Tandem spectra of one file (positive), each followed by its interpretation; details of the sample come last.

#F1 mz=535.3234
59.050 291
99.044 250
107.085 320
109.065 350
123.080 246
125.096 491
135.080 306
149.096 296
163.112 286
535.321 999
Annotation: Small ions: 163.112 C11H15O+, 149.096 C10H13O+, 125.096 C8H13O+, 109.065 C7H9O+, 107.085 C8H11+, 99.044 C5H7O2+, 59.050 C3H7O+. Ranked ion formulas (unconfirmed): C28H48NaO8+, score 0.29. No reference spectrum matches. Observed at 283 s.

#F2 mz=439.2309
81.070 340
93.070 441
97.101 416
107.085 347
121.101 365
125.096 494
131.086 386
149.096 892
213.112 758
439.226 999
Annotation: Small ions: 149.096 C10H13O+, 131.086 C10H11+, 125.096 C8H13O+, 107.085 C8H11+, 97.101 C7H13+, 93.070 C7H9+, 81.070 C6H9+. Ranked ion formulas (unconfirmed): C23H35O8+, score 0.20. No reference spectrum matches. Observed at 283 s.

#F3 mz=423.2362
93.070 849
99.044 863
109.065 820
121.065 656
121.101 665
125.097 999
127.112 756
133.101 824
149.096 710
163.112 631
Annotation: Small ions: 163.112 C11H15O+, 149.096 C10H13O+, 133.101 C10H13+, 127.112 C8H15O+, 121.065 C8H9O+, 109.065 C7H9O+, 99.044 C5H7O2+, 93.070 C7H9+. No confident formula. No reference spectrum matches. Observed at 283 s.

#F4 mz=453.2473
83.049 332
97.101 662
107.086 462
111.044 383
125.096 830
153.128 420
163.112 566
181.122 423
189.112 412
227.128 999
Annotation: Possibly a dimer of the ion at 227.128. Ranked ion formulas (unconfirmed): C24H37O8+, score 0.87. Assuming C24H37O8+: assigned ions: 227.128 C12H19O4+, 189.112 C9H17O4+, 181.122 C11H17O2+, 163.112 C11H15O+, 153.128 C10H17O+, 125.096 C8H13O+, 111.044 C6H7O2+, 107.086 C8H11+, 97.101 C7H13+, 83.049 C5H7O+. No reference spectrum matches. Observed at 284 s.

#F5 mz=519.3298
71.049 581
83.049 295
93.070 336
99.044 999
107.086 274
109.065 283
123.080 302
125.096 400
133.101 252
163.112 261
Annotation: Small ions: 163.112 C11H15O+, 133.101 C10H13+, 125.096 C8H13O+, 109.065 C7H9O+, 107.086 C8H11+, 99.044 C5H7O2+, 93.070 C7H9+, 83.049 C5H7O+, 71.049 C4H7O+. Ranked ion formulas (unconfirmed): C30H47O7+, score 0.43. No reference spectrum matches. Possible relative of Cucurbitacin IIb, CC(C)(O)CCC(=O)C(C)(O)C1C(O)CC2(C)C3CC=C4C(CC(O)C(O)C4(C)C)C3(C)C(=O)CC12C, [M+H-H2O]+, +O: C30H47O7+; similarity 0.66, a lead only. Observed at 284 s.

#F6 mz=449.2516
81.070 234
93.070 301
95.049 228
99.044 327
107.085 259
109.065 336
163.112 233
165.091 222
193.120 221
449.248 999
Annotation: Small ions: 165.091 C10H13O2+, 163.112 C11H15O+, 109.065 C7H9O+, 107.085 C8H11+, 99.044 C5H7O2+, 95.049 C6H7O+, 93.070 C7H9+, 81.070 C6H9+. Ranked ion formulas (unconfirmed): C25H37O7+, score 0.18. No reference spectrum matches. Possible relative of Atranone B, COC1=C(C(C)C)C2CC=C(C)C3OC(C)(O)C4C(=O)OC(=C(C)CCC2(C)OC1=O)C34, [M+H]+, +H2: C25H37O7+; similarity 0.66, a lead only. Observed at 286 s.

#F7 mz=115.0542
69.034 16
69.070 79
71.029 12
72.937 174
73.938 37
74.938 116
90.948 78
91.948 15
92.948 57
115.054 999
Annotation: Composition C9H7+; not identified further. This ion alone may not settle the call. Observed at 286 s.

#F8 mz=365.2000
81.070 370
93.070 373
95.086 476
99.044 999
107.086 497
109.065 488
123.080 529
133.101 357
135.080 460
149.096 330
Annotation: Small ions: 149.096 C10H13O+, 133.101 C10H13+, 109.065 C7H9O+, 107.086 C8H11+, 99.044 C5H7O2+, 95.086 C7H11+, 93.070 C7H9+, 81.070 C6H9+. Ranked ion formulas (unconfirmed): C18H29N4O2S+, score 0.24. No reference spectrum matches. Observed at 287 s.

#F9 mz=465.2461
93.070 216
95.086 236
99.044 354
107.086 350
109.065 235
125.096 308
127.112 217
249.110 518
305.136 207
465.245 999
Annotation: Best ion formula, uncertain: C23H38NaO8+. This scan alone may not settle the call. Observed at 288 s.
Peak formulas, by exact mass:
  93.070 C7H9+
  95.086 C7H11+
  99.044 C5H7O2+
  107.086 C8H11+
  109.065 C7H9O+
  125.096 C8H13O+
  127.112 C8H15O+
  249.110 C12H18NaO4+
  305.136 C15H22NaO5+ (C8H16O3 lost)
  465.245 precursor

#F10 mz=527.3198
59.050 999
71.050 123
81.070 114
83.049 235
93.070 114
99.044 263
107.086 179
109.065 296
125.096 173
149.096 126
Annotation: Best ion formula, uncertain: C28H47O9+. Observed at 289 s.
Peak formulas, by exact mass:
  59.050 C3H7O+
  71.050 C4H7O+
  81.070 C6H9+
  83.049 C5H7O+
  93.070 C7H9+
  99.044 C5H7O2+
  107.086 C8H11+
  109.065 C7H9O+
  125.096 C8H13O+
  149.096 C10H13O+

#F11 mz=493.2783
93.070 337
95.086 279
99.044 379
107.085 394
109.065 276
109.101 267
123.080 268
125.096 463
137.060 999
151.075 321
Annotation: Ranked ion formulas (unconfirmed): C27H41O8+, score 0.78. Assuming C27H41O8+: assigned ions: 151.075 C9H11O2+, 137.060 C8H9O2+, 125.096 C8H13O+, 109.101 C8H13+, 109.065 C7H9O+, 107.085 C8H11+, 99.044 C5H7O2+, 95.086 C7H11+, 93.070 C7H9+. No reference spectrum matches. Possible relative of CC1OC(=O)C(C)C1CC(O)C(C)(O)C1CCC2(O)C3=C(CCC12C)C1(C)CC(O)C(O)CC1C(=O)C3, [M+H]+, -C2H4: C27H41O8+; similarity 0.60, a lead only. Observed at 291 s.

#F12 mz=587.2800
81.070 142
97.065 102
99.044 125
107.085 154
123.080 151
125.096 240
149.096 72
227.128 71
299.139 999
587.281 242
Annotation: Small ions: 149.096 C10H13O+, 125.096 C8H13O+, 107.085 C8H11+, 99.044 C5H7O2+, 97.065 C6H9O+, 81.070 C6H9+. No confident formula. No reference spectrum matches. Observed at 291 s.

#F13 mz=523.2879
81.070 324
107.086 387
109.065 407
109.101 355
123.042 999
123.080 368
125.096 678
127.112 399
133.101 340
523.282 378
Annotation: Small ions: 133.101 C10H13+, 127.112 C8H15O+, 125.096 C8H13O+, 109.101 C8H13+, 109.065 C7H9O+, 107.086 C8H11+, 81.070 C6H9+. Ranked ion formulas (unconfirmed): C26H44NaO9+, score 0.11. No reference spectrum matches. Observed at 292 s.

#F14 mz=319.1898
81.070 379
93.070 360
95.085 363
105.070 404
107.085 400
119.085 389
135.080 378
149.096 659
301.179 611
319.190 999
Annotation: Likely formula C19H26O4 ([M+H]+, ion C19H27O4+). This scan alone may not settle the call. Observed at 292 s.
Possible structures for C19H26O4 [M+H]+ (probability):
  Cc1c(C)c2c(c(C)c1O)C=CC(C)(CCCC(C)C(=O)O)O2 (in silico) 0.10
  other 0.90
Peak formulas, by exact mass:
  81.070 C6H9+
  93.070 C7H9+
  95.085 C7H11+
  105.070 C8H9+
  107.085 C8H11+
  119.085 C9H11+
  149.096 C10H13O+ (C9H14O3 lost)
  301.179 C19H25O3+ (H2O lost)
  319.190 precursor

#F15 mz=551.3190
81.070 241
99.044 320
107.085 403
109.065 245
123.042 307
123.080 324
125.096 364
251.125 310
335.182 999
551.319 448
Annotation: Small ions: 125.096 C8H13O+, 109.065 C7H9O+, 107.085 C8H11+, 99.044 C5H7O2+, 81.070 C6H9+. Ranked ion formulas (unconfirmed): C28H48NaO9+, score 0.09. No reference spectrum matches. Observed at 292 s.

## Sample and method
Source: Homo sapiens
MS platform: Q Exactive
Run details: method: C18 reverse phase, positive mode, Q Exactive; material: stool; extract: ethanol-water (9:1); time: visit 1; treatment: sleep restriction/sleep loss
Title: ONR Primary - Stool
